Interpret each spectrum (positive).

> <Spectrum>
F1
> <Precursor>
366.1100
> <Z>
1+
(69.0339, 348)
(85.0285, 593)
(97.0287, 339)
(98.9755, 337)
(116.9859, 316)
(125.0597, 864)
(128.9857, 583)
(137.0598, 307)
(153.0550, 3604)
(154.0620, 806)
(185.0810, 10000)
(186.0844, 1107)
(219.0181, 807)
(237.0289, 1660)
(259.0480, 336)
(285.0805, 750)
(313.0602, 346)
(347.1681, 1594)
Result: Low-mass fragments fit 153.0550 C8H9O3+, 85.0285 C4H5O2+. tR 1.7 min.

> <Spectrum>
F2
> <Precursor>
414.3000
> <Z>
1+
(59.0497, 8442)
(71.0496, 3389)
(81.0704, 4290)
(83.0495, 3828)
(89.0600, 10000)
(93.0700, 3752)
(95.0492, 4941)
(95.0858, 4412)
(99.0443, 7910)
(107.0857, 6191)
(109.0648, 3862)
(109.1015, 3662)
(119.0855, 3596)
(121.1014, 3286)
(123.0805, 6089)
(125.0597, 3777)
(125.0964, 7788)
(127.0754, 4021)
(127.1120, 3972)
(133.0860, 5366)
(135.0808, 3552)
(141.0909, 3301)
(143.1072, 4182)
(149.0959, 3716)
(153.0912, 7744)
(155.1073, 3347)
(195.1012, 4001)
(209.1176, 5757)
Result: Best ion formula, uncertain: C26H40NO3+. tR 3.4 min.
Peaks:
59.0497 C3H7O+
71.0496 C4H7O+
81.0704 C6H9+
83.0495 C5H7O+
93.0700 C7H9+
95.0492 C6H7O+
95.0858 C7H11+
99.0443 C5H7O2+
107.0857 C8H11+
109.0648 C7H9O+
109.1015 C8H13+
119.0855 C9H11+
125.0597 C7H9O2+
127.0754 C7H11O2+
127.1120 C8H15O+
135.0808 C9H11O+
141.0909 C8H13O2+
143.1072 C8H15O2+
149.0959 C10H13O+
153.0912 C9H13O2+
155.1073 C9H15O2+
195.1012 C11H15O3+
209.1176 C12H17O3+

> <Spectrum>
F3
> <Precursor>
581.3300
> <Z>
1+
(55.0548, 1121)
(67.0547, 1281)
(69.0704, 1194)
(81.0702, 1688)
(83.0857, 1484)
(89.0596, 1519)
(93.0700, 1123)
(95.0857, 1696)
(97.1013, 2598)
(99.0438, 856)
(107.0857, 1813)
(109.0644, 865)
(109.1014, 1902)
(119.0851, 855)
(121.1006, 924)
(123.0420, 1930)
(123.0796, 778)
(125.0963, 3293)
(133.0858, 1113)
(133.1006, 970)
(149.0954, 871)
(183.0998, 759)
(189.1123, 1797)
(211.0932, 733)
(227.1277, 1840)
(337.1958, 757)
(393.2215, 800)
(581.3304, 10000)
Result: Best ion formula, uncertain: C29H50NaO10+. This ion alone may not settle the call. tR 5.0 min.
Peaks:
55.0548 C4H7+
67.0547 C5H7+
69.0704 C5H9+
81.0702 C6H9+
83.0857 C6H11+
89.0596 C4H9O2+
93.0700 C7H9+
95.0857 C7H11+
97.1013 C7H13+
99.0438 C5H7O2+
107.0857 C8H11+
109.0644 C7H9O+
109.1014 C8H13+
119.0851 C9H11+
123.0420 C5H8NaO2+
133.0858 C6H13O3+
133.1006 C10H13+
149.0954 C10H13O+
183.0998 C8H16NaO3+
189.1123 C9H17O4+
211.0932 C9H16NaO4+
227.1277 C12H19O4+
581.3304 precursor

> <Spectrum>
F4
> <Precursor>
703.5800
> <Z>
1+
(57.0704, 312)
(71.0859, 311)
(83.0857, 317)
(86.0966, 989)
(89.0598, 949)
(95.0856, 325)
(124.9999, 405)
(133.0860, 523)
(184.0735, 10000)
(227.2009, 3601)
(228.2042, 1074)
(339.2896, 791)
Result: Low-mass fragments fit 89.0598 C4H9O2+, 86.0966 C5H12N+. tR 5.3 min.

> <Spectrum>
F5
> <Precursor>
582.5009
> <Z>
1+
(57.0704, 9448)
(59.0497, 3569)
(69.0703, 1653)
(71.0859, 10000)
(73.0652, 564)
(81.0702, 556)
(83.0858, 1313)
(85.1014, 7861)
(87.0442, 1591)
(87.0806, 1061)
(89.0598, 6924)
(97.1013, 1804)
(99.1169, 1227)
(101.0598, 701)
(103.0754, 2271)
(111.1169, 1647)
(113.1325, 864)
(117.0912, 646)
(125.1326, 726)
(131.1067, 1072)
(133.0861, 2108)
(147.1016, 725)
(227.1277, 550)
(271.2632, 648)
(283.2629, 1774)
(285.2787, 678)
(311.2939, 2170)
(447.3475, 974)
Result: Low-mass fragments fit 125.1326 C9H17+, 113.1325 C8H17+, 111.1169 C8H15+, 99.1169 C7H15+, 97.1013 C7H13+, 89.0598 C4H9O2+, 87.0806 C5H11O+, 87.0442 C4H7O2+, 85.1014 C6H13+, 83.0858 C6H11+, 81.0702 C6H9+, 73.0652 C4H9O+, 71.0859 C5H11+, 69.0703 C5H9+, 59.0497 C3H7O+, 57.0704 C4H9+. tR 5.9 min.

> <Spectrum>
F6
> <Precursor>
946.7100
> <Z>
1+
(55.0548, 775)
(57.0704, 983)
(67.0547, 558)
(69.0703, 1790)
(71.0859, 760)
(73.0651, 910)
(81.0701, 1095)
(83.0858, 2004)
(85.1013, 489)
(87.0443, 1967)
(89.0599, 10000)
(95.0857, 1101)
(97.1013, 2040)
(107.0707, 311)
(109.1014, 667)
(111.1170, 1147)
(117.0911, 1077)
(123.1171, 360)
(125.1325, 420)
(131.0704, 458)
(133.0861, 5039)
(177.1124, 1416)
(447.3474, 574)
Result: Tentatively CCCCCCCCC=CCCCCCCCCOCCOCCOCCOCCOCCOCCOCCOCCOCCOCCOCCOCCOCCOCCOCCO or a related isomer (C48H96O16, [M+NH4]+). tR 5.9 min.
Possible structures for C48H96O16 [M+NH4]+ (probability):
CCCCCCCCC=CCCCCCCCCOCCOCCOCCOCCOCCOCCOCCOCCOCCOCCOCCOCCOCCOCCOCCO, p=0.38
something else, p=0.62
Peaks:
55.0548 C4H7+
57.0704 C4H9+
67.0547 C5H7+
69.0703 C5H9+
71.0859 C5H11+
73.0651 C4H9O+
81.0701 C6H9+
83.0858 C6H11+
85.1013 C6H13+
87.0443 C4H7O2+
89.0599 C4H9O2+
95.0857 C7H11+
97.1013 C7H13+
109.1014 C8H13+
111.1170 C8H15+
117.0911 C6H13O2+
125.1325 C9H17+
131.0704 C6H11O3+
133.0861 C6H13O3+
177.1124 C8H17O4+
447.3474 C28H47O4+

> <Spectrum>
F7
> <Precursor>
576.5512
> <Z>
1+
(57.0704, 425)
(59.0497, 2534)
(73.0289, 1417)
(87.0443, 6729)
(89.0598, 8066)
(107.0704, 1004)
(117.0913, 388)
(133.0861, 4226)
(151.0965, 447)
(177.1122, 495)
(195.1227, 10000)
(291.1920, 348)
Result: Low-mass fragments fit 107.0704 C4H11O3+, 89.0598 C4H9O2+, 87.0443 C4H7O2+, 73.0289 C3H5O2+, 59.0497 C3H7O+. tR 7.3 min.

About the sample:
Source: Homo sapiens
Acquired on: Q Exactive
Preparation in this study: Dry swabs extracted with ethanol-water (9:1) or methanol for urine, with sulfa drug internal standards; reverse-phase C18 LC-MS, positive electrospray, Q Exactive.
Method: C18 positive ESI, Q Exactive
Material: arm skin
Extract: ethanol-water (9:1)
Clinical group: healthy
Study: Amerindians UrbanizationGradient
Repository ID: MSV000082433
